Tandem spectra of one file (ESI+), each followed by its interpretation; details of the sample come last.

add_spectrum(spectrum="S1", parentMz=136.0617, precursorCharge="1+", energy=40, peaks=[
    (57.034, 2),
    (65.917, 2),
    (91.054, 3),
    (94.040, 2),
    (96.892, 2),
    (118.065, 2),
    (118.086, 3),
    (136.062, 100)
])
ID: Best ion formula, uncertain: C5H6N5+. RT 274 s.

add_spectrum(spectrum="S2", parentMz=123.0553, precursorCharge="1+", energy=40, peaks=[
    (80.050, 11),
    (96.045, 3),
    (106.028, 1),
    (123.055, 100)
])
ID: [M+H]+ of C6H6N2O; probably Nicotinamide, NC(=O)c1cccnc1 or a near isomer. RT 271 s.
Chance of each structure for C6H6N2O [M+H]+: Nicotinamide, NC(=O)c1cccnc1, p=44%; not listed, p=56%
Annotated peaks: 123.055 = C6H7N2O+ (precursor); 106.028 = C6H4NO+ (NH3 lost); 96.045 = C5H6NO+ (HCN lost); 80.050 = C5H6N+ (HNCO lost)

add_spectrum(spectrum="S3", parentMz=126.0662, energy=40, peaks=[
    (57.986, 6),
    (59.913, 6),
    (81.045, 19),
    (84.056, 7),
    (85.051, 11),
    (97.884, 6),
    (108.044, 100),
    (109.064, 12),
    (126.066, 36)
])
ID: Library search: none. No confident formula. Low-mass fragments fit 81.045 C4H5N2+. The spectrum may be mixed. RT 254 s.

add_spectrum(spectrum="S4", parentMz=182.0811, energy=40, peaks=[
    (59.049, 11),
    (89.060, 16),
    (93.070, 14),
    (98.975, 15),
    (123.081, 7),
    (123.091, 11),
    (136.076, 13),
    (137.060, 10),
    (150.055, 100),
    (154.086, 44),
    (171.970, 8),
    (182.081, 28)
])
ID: Likely formula C9H11NO3 ([M+H]+, ion C9H12NO3+). The spectrum may be mixed. RT 261 s.
Annotated peaks: 182.081 = C9H12NO3+ (precursor); 154.086 = C8H12NO2+ (CO lost); 150.055 = C8H8NO2+ (CH4O lost); 137.060 = C8H9O2+ (CH3NO lost); 136.076 = C8H10NO+ (CH2O2 lost); 123.081 = C8H11O+ (CHNO2 lost); 93.070 = C7H9+ (C2H3NO3 lost); 89.060 = C4H9O2+ (C5H3NO lost); 59.049 = C3H7O+ (C6H5NO2 lost)

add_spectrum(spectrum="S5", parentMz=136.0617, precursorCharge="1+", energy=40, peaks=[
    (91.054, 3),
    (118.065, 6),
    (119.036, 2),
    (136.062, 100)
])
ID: The ion is C5H6N5+. RT 251 s.

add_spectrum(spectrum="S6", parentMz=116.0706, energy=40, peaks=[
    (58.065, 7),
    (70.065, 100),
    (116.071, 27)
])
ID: [M+H]+ of C5H9NO2; probably Proline, O=C(O)C1CCCN1 or a near isomer. Likely class: Carboxylic acids and derivatives. RT 271 s.
Chance of each structure for C5H9NO2 [M+H]+: Proline, O=C(O)C1CCCN1, p=49%; not listed, p=51%
Annotated peaks: 116.071 = C5H10NO2+ (precursor); 70.065 = C4H8N+ (CH2O2 lost); 58.065 = C3H8N+ (C2H2O2 lost)

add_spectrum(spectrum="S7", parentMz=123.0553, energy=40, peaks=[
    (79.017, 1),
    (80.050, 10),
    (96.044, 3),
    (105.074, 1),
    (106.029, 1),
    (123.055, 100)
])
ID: Tentatively Nicotinamide, NC(=O)c1cccnc1 or a related isomer (C6H6N2O, [M+H]+). RT 247 s.
Chance of each structure for C6H6N2O [M+H]+: Nicotinamide, NC(=O)c1cccnc1, p=45%; Isonicotinamide, NC(=O)c1ccncc1, p=3%; not listed, p=52%
Annotated peaks: 123.055 = C6H7N2O+ (precursor); 106.029 = C6H4NO+ (NH3 lost); 96.044 = C5H6NO+ (HCN lost); 80.050 = C5H6N+ (HNCO lost); 79.017 = C5H3O+ (CH4N2 lost)

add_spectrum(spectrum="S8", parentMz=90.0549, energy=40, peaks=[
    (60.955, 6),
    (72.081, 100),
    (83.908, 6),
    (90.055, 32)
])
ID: The ion is C3H8NO2+. Much of the strong signal is not assigned to this ion. RT 245 s.

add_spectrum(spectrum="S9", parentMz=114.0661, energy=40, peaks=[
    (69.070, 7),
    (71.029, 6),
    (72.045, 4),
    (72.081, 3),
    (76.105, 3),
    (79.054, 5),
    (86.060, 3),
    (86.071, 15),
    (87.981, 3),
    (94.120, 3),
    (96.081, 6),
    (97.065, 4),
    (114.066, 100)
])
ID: Likely formula C4H7N3O ([M+H]+, ion C4H8N3O+). RT 271 s.

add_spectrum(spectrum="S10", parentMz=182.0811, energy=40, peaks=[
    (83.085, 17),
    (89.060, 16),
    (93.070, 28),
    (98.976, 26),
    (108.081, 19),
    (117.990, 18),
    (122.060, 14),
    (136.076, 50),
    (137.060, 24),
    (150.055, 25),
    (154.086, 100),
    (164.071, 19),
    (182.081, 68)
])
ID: Likely formula C9H11NO3 ([M+H]+, ion C9H12NO3+). The spectrum may be mixed. RT 273 s.
Chance of each structure for C9H11NO3 [M+H]+: CC12C(=O)N=C(O)C1C1CCC2O1, p=15%; 2-(hydroxymethyl)-4,5,6,7-tetrahydroisoindole-1,3-dione, O=C1C2=C(CCCC2)C(=O)N1CO, p=3%; not listed, p=82%
Annotated peaks: 182.081 = C9H12NO3+ (precursor); 164.071 = C9H10NO2+ (H2O lost); 154.086 = C8H12NO2+ (CO lost); 150.055 = C8H8NO2+ (CH4O lost); 137.060 = C8H9O2+ (CH3NO lost); 136.076 = C8H10NO+ (CH2O2 lost); 122.060 = C7H8NO+ (C2H4O2 lost); 108.081 = C7H10N+ (C2H2O3 lost); 93.070 = C7H9+ (C2H3NO3 lost); 89.060 = C4H9O2+ (C5H3NO lost); 83.085 = C6H11+ (C3HNO3 lost)

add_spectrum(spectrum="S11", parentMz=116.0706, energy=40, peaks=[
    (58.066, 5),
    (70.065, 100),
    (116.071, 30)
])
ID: [M+H]+ of C5H9NO2; probably Proline, O=C(O)C1CCCN1 or a near isomer. Likely class: Carboxylic acids and derivatives. RT 247 s.
Chance of each structure for C5H9NO2 [M+H]+: Proline, O=C(O)C1CCCN1, p=49%; not listed, p=51%
Annotated peaks: 116.071 = C5H10NO2+ (precursor); 70.065 = C4H8N+ (CH2O2 lost); 58.066 = C3H8N+ (C2H2O2 lost)

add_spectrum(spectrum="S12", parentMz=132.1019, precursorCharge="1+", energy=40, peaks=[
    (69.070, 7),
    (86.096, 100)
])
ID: Likely formula C6H13NO2 ([M+H]+, ion C6H14NO2+). RT 279 s.
Chance of each structure for C6H13NO2 [M+H]+: Leucine, CC(C)CC(N)C(=O)O, p=15%; Isoleucine, CCC(C)C(N)C(=O)O, p=10%; Norleucine, CCCCC(N)C(=O)O, p=4%; not listed, p=71%
Annotated peaks: 86.096 = C5H12N+ (CH2O2 lost); 69.070 = C5H9+ (CH5NO2 lost)

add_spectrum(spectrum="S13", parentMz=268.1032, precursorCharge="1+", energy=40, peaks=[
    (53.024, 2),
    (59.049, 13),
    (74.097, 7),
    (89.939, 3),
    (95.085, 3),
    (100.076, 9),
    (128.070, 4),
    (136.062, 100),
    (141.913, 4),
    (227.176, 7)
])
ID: Tentatively Adenosine, Nc1ncnc2c1ncn2C1OC(CO)C(O)C1O or a related isomer (C10H13N5O4, [M+H]+). A better scan would help confirm this. RT 266 s.
Chance of each structure for C10H13N5O4 [M+H]+: Adenosine, Nc1ncnc2c1ncn2C1OC(CO)C(O)C1O, p=25%; not listed, p=75%
Annotated peaks: 136.062 = C5H6N5+ (C5H8O4 lost); 100.076 = C5H10NO+ (C5H4N4O3 lost); 59.049 = C3H7O+

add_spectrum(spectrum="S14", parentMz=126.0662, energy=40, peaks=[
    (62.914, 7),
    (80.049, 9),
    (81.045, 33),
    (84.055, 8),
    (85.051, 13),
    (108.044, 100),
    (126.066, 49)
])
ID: Best ion formula, uncertain: C5H8N3O+. A better scan would help confirm this. The spectrum may be mixed. RT 278 s.

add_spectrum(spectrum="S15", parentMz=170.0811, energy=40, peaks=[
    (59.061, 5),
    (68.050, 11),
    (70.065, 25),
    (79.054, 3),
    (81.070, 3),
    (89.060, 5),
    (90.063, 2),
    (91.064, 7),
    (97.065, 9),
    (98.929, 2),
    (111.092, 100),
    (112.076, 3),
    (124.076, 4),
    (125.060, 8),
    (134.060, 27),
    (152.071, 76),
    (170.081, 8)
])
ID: The ion is C8H12NO3+. Likely class: Pyridines and derivatives. The spectrum may be mixed. RT 273 s.
Annotated peaks: 170.081 = C8H12NO3+ (precursor); 152.071 = C8H10NO2+ (H2O lost); 134.060 = C8H8NO+ (2 H2O lost); 125.060 = C7H9O2+ (CH3NO lost); 97.065 = C6H9O+ (C2H3NO2 lost); 89.060 = C4H9O2+ (C4H3NO lost); 70.065 = C4H8N+ (C4H4O3 lost); 68.050 = C4H6N+ (C4H6O3 lost)

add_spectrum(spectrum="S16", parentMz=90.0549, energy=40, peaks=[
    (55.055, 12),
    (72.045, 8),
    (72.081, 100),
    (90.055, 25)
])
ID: The ion is C3H8NO2+. Much of the strong signal is not assigned to this ion. RT 269 s.

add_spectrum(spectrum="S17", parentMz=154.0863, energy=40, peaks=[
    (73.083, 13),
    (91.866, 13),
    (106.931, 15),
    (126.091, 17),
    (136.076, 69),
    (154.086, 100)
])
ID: Likely formula C8H11NO2 ([M+H]+, ion C8H12NO2+). RT 254 s.
Chance of each structure for C8H11NO2 [M+H]+: 4-Deoxypyridoxine, Cc1ncc(CO)c(C)c1O, p=41%; 8-hydroxy-5-methyl-6,7-dihydro-5H-pyrrolizin-3-one, CC1CCC2(O)C=CC(=O)N12, p=6%; 10-oxa-3-azatricyclo[5.2.1.01,5]decan-4-one, O=C1NCC23CCC(CC12)O3, p=3%; not listed, p=50%
Annotated peaks: 154.086 = C8H12NO2+ (precursor); 136.076 = C8H10NO+ (H2O lost); 126.091 = C7H12NO+ (CO lost)

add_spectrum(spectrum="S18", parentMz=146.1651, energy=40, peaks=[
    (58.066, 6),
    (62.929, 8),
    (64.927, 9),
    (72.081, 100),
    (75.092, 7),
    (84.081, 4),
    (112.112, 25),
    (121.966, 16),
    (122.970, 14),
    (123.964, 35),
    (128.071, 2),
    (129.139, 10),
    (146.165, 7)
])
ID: [M+H]+ of C7H19N3; best candidate, uncertain: spermidine, NCCCCNCCCN. RT 262 s.
Chance of each structure for C7H19N3 [M+H]+: spermidine, NCCCCNCCCN, p=50%; not listed, p=50%
Annotated peaks: 146.165 = C7H20N3+ (precursor); 129.139 = C7H17N2+ (NH3 lost); 75.092 = C3H11N2+ (C4H9N lost); 72.081 = C4H10N+ (C3H10N2 lost); 58.066 = C3H8N+ (C4H12N2 lost)

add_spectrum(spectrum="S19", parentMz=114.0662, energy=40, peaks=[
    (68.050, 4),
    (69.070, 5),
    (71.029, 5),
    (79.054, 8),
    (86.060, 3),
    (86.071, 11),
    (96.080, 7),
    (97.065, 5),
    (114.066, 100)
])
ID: The ion is C4H8N3O+. A better scan would help confirm this. The spectrum may be mixed. RT 247 s.

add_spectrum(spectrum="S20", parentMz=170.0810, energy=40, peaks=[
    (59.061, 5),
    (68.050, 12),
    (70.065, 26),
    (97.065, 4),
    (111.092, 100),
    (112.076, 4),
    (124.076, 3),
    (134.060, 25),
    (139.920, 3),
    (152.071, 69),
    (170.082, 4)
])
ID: The ion is C8H12NO3+. Likely class: Pyridines and derivatives. The spectrum may be mixed. RT 249 s.
Annotated peaks: 170.082 = C8H12NO3+ (precursor); 152.071 = C8H10NO2+ (H2O lost); 134.060 = C8H8NO+ (2 H2O lost); 112.076 = C6H10NO+ (C2H2O2 lost); 70.065 = C4H8N+ (C4H4O3 lost); 68.050 = C4H6N+ (C4H6O3 lost)

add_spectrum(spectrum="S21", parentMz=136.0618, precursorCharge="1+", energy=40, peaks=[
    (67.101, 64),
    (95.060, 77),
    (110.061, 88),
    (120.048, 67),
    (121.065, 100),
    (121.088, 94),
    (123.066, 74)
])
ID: Best ion formula, uncertain: C5H6N5+. Much of the strong signal is not assigned to this ion. RT 269 s.

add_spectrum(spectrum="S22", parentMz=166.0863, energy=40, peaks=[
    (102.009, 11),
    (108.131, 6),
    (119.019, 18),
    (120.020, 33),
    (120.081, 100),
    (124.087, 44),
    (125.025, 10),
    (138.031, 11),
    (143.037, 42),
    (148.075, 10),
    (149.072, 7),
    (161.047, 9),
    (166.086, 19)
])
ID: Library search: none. No confident formula. Neutral losses: CH2O2 to 120.081. Low-mass fragments fit 124.087 C6H10N3+, 120.081 C8H10N+. Possible markers: 120.081 (phenylalanine immonium). The spectrum may be mixed. RT 256 s.

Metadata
Organism or sample type: Mus musculus
Acquired on: Thermo Q Exactive Plus Orbitrap
Preparation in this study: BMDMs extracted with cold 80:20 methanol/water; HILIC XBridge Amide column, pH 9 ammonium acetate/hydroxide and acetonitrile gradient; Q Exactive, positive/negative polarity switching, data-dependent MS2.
Genotype: wild type
Treatment: untreated
Material: bone marrow-derived macrophages
Title: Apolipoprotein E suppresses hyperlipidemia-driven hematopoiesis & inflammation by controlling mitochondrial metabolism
